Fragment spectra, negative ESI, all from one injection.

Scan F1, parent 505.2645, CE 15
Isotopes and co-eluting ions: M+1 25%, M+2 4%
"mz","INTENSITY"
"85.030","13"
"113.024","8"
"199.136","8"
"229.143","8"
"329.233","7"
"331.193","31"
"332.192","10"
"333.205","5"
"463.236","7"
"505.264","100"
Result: Precursor loses C6H8O6 to 329.233. Formula: undetermined. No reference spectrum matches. Retention time: 6.6 min.

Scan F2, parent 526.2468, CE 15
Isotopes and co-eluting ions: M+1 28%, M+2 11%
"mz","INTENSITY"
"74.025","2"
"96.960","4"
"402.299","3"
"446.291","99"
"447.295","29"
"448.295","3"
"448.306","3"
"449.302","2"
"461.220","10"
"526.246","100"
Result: Tentative composition C26H40NO8S-. Retention time: 6.7 min.
Fragment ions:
  526.246 = C26H40NO8S- precursor
  446.291 = C26H40NO5- loss of SO3

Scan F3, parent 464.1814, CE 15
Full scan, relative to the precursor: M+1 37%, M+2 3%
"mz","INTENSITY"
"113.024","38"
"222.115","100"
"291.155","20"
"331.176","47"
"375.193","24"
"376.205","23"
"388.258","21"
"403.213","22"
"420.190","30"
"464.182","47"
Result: Precursor loses CO2 to 420.190. Formula: undetermined. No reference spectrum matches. Retention time: 6.8 min.

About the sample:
MS platform: Waters SYNAPT G2-S
